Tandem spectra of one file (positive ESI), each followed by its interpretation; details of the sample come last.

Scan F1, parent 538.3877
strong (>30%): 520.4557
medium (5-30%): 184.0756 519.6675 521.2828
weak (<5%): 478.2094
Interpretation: Composition C27H57NO7P+; not identified further. This scan alone may not settle the call. Some main peaks are unassigned, so the spectrum may be mixed. It comes off at 10.1 min.

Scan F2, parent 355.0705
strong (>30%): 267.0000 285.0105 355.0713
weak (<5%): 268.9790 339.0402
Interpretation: Likely siloxane background ion. Estimated probability 0.95. It comes off at 10.2 min.

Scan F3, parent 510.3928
strong (>30%): 104.1072 [C5H14NO+] 510.3932 [C26H57NO6P+ (precursor)]
medium (5-30%): 184.0740 [C5H15NO4P+]
weak (<5%): 125.0003
Interpretation: Likely the lipid LPC O-18:0 (C26H56NO6P, [M+H]+). Estimated probability 0.75. It comes off at 10.0 min.

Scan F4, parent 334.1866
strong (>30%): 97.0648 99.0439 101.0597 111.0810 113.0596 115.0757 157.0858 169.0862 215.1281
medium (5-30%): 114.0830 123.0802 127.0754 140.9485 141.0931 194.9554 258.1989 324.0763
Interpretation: Ranked ion formulas (unconfirmed): C15H28NO7+, score 0.82. Assuming C15H28NO7+: fragment formulas: 215.1281 C11H19O4+, 169.0862 C9H13O3+, 157.0858 C8H13O3+, 127.0754 C7H11O2+, 123.0802 C8H11O+, 115.0757 C6H11O2+, 113.0596 C6H9O2+, 111.0810 C7H11O+, 101.0597 C5H9O2+, 99.0439 C5H7O2+, 97.0648 C6H9O+. It comes off at 10.2 min.

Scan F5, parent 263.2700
strong (>30%): 132.1387 [C7H18NO+]
medium (5-30%): 104.9925 245.1544 245.2272
weak (<5%): 109.1015 123.0808 137.0967 203.1079 217.1227 217.1595 245.1177 245.1906
Interpretation: Best ion formula, uncertain: C14H35N2O2+. Estimated probability 0.74. It comes off at 10.1 min.

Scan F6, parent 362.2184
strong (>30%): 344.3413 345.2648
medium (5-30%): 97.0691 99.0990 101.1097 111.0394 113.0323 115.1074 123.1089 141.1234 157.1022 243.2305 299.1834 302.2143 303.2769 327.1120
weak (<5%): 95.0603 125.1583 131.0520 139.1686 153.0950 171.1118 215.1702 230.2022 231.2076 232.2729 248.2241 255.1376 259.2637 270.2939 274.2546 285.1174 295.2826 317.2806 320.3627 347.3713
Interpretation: Best ion formula, uncertain: C17H32NO7+. This scan alone may not settle the call. Some main peaks are unassigned, so the spectrum may be mixed. It comes off at 10.0 min.

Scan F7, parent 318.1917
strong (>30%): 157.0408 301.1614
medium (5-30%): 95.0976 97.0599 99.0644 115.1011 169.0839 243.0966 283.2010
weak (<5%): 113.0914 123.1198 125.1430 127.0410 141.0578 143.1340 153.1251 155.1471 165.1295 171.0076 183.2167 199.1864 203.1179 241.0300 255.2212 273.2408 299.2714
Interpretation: Composition C15H28NO6+; not identified further. This scan alone may not settle the call. It comes off at 10.1 min.

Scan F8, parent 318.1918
strong (>30%): 97.0648 [C6H9O+] 99.0441 [C5H7O2+] 115.0756 [C6H11O2+] 157.0863 [C8H13O3+]
medium (5-30%): 95.0855 [C7H11+] 101.0598 [C5H9O2+] 109.0646 [C7H9O+] 113.0600 [C6H9O2+] 123.0807 [C8H11O+] 141.0917 [C8H13O2+] 169.0866 [C9H13O3+] 318.1909 [C15H28NO6+ (precursor)]
weak (<5%): 99.0806 109.1017 111.0443 [C6H7O2+] 111.0804 121.1018 125.0599 127.0760 [C7H11O2+] 137.0966 139.0754 142.0993 143.0703 145.0496 153.0919 165.0910 203.0916 229.1448
Interpretation: Likely formula C15H24O6 ([M+NH4]+, ion C15H28NO6+). Estimated probability 0.87. It comes off at 10.3 min.
Ranked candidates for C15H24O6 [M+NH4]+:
CC=COC1C(C2COC(C)(C)O2)OC2OC(C)(C)OC21, p=11%
other, p=89%

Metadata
Source: Homo sapiens
Mass spectrometer: LTQ Velos ETD
Sample: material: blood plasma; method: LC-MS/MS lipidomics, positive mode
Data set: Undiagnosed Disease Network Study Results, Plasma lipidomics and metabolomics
